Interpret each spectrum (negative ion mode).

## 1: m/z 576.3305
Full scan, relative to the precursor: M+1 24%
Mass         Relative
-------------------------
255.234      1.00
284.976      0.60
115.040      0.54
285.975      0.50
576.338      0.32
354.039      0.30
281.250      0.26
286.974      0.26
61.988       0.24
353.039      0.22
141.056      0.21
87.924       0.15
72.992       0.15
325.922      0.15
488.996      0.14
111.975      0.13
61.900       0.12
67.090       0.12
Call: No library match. No confident formula. tR 3.6 min. CE 30.

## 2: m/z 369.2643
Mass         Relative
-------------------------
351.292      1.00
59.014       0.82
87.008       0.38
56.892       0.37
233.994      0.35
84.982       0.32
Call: Tentative composition C21H37O5-. A better scan would help confirm this. The spectrum may be mixed. tR 3.6 min. CE 30.

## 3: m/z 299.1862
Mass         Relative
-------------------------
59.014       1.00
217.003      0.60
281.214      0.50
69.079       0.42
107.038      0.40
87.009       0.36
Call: Tentative composition C16H27O5-. The spectrum may be mixed. tR 3.6 min. CE 30.

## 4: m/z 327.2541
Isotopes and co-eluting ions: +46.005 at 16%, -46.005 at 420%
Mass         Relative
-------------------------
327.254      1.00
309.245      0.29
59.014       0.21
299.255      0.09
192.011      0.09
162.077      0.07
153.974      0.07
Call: Tentative composition C19H35O4-. tR 3.6 min. CE 30.

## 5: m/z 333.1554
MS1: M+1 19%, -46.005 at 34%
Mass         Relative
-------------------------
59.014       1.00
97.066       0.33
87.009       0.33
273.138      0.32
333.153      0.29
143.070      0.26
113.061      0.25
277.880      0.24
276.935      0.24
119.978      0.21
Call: Tentative composition C15H25O8-. (p = 0.74). tR 3.6 min. CE 30.
Fragment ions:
m/z 59.014 C2H3O2-
m/z 87.009 C3H3O3-
m/z 97.066 C6H9O-
m/z 113.061 C6H9O2-
m/z 333.153 precursor

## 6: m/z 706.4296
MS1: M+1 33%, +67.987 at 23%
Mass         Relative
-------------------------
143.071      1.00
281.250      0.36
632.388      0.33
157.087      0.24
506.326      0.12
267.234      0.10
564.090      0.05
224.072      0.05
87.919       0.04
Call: Tentative composition C35H65NO11P-. tR 3.6 min. CE 30.
Fragment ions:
m/z 143.071 C7H11O3-
m/z 157.087 C8H13O3-
m/z 224.072 C14H10NO2-
m/z 506.326 C25H49NO7P-

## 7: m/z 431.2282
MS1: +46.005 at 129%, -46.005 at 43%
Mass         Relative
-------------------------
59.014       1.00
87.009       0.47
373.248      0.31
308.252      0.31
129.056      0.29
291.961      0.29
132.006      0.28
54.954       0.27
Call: Composition C21H35O9-; not identified further. A better scan would help confirm this. (p = 0.93). tR 3.6 min. CE 30.
Fragment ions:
m/z 59.014 C2H3O2-
m/z 87.009 C3H3O3-
m/z 129.056 C6H9O3-

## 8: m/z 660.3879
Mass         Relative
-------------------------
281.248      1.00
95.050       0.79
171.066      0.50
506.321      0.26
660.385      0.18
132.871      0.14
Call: Tentative composition C33H59NO10P-. tR 3.6 min. CE 30.
Fragment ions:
m/z 95.050 C6H7O-
m/z 171.066 C8H11O4-
m/z 281.248 C18H33O2-
m/z 660.385 precursor

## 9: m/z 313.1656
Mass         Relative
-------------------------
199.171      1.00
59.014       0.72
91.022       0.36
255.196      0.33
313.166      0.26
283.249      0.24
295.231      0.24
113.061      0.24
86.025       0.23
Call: Tentative composition C16H25O6-. A better scan would help confirm this. (p = 0.83) The spectrum may be mixed. tR 3.6 min. CE 30.
Fragment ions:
m/z 59.014 C2H3O2-
m/z 113.061 C6H9O2-
m/z 199.171 C12H23O2- (loss of C4H2O4)
m/z 313.166 precursor

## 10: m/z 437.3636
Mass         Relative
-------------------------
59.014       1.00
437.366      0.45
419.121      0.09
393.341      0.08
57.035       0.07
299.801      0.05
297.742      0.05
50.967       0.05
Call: Tentative composition C27H49O4-. A better scan would help confirm this. (p = 0.89) The spectrum may be mixed. tR 3.6 min. CE 30.
Fragment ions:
m/z 57.035 C3H5O-
m/z 59.014 C2H3O2-
m/z 437.366 precursor

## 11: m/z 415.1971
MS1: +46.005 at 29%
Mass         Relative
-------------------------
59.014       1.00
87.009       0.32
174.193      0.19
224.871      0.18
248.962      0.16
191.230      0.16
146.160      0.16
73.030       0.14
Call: Composition C20H31O9-; not identified further. A better scan would help confirm this. (p = 0.96). tR 3.6 min. CE 30.
Fragment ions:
m/z 59.014 C2H3O2-
m/z 73.030 C3H5O2-
m/z 87.009 C3H3O3-

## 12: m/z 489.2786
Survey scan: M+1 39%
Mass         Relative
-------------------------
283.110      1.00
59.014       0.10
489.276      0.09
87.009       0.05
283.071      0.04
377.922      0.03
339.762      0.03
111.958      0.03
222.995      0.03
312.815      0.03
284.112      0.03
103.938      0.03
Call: Likely formula C28H43O5P ([M-H]-, ion C28H42O5P-). A better scan would help confirm this. (p = 0.72). tR 3.6 min. CE 30.
Fragment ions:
m/z 59.014 C2H3O2-
m/z 283.110 C14H20O4P-
m/z 489.276 precursor

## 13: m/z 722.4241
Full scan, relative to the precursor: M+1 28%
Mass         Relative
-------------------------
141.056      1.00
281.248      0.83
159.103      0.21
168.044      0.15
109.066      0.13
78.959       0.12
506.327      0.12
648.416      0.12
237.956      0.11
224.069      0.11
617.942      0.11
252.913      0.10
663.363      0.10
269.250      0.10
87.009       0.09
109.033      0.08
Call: Tentative composition C35H65NO12P-. This ion alone may not settle the call. (p = 0.64). tR 3.6 min. CE 30.
Fragment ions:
m/z 78.959 O3P-
m/z 87.009 C3H3O3-
m/z 109.066 C7H9O-
m/z 141.056 C7H9O3-
m/z 159.103 C8H15O3-
m/z 168.044 C4H11NO4P-
m/z 224.069 C7H15NO5P-
m/z 281.248 C18H33O2-

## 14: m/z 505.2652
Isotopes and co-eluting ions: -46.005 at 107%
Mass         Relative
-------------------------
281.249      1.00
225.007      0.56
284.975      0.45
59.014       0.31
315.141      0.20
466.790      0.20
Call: Tentative composition C24H41O11-. This ion alone may not settle the call. Much of the strong signal is not assigned to this ion. tR 3.6 min. CE 30.

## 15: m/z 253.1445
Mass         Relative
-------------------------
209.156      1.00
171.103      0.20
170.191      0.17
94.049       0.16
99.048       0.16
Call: Tentative composition C14H21O4-. (p = 0.90) The spectrum may be mixed. tR 3.6 min. CE 30.
Fragment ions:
m/z 171.103 C9H15O3- (loss of C5H6O)
m/z 209.156 C13H21O2- (loss of CO2)

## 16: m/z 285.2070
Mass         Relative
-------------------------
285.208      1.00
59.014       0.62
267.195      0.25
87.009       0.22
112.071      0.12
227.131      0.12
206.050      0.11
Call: Likely formula C16H30O4 ([M-H]-, ion C16H29O4-). A better scan would help confirm this. (p = 0.74) The spectrum may be mixed. tR 3.6 min. CE 30.
Fragment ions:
m/z 59.014 C2H3O2-
m/z 87.009 C3H3O3- (loss of C13H26O)
m/z 285.208 precursor

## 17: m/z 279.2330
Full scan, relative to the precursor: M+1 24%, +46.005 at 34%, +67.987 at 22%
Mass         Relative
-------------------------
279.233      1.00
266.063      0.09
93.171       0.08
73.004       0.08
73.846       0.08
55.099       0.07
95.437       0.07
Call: Composition C18H31O2-; not identified further. A better scan would help confirm this. tR 3.6 min. CE 30.

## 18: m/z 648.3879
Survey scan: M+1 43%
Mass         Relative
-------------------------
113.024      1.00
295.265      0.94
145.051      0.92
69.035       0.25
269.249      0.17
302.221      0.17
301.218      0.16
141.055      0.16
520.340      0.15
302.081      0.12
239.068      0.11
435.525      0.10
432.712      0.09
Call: Tentatively the lipid PC 24:2;O2 (C32H60NO10P, [M-H]-). (p = 0.96). tR 3.6 min. CE 30.
Fragment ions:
m/z 69.035 C4H5O-
m/z 113.024 C5H5O3-
m/z 141.055 C7H9O3-
m/z 145.051 C6H9O4-
m/z 239.068 C8H16O6P-
m/z 269.249 C17H33O2-
m/z 295.265 C19H35O2-
m/z 301.218 C20H29O2-
m/z 302.081 C12H17NO6P-
m/z 520.340 C26H51NO7P- (loss of C6H8O3)

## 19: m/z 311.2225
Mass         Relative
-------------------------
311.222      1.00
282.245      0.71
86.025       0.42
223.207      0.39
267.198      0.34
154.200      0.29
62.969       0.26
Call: Tentative composition C18H31O4-. A better scan would help confirm this. The spectrum may be mixed. tR 3.6 min. CE 30.

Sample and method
Source: Caenorhabditis elegans
Mass spectrometer: Thermo Orbitrap ID-X Tribrid
Run details: material: whole worms (day 1 adults); genotype: osm-8(dr170) ptr-23(dr180) double mutant; time: day 1 adult; method: negative mode lipidomics, C18; medium: NGM plates with OP50, 51 mM NaCl; chromatography: Reversed phase; Thermo Accucore Vanquish C18+ UHPLC (100 x 2.1mm, 1.5um)
Study: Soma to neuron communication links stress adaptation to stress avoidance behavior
